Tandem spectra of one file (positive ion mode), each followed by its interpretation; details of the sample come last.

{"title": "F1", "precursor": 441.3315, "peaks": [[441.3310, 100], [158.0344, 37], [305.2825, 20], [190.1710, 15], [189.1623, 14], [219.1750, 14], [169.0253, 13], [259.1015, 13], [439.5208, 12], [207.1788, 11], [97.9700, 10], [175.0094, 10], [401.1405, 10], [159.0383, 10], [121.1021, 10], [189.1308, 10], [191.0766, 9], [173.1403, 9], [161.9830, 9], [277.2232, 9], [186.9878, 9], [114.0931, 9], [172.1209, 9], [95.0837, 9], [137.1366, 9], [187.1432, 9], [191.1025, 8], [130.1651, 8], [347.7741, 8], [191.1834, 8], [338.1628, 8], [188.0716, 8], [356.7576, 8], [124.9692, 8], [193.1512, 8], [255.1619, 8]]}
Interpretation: Low-mass fragments fit 121.1021 C9H13+. RT 12.4 min.

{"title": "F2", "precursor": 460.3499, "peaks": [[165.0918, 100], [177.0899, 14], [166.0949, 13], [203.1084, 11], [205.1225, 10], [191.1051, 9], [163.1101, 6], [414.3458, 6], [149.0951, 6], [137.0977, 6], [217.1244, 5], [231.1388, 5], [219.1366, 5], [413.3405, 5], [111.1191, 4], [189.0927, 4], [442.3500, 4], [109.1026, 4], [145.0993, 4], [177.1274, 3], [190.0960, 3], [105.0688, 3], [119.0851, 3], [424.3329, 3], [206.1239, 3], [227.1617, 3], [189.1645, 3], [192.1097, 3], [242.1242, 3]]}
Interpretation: Tentative composition C29H47O4+. The selected precursor is its M+1 isotope peak. RT 12.8 min.

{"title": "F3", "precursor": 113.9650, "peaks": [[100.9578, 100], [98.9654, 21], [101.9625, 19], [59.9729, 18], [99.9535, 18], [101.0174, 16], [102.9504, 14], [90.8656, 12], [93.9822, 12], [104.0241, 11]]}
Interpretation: Likely inorganic or metal-containing ion. This scan alone may not settle the call. RT 16.3 min.

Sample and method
Species: Homo sapiens
Mass spectrometer: maXis
Study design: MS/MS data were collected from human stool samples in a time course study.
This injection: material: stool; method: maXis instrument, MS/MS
Dataset: Human Stool Study from Human Stool
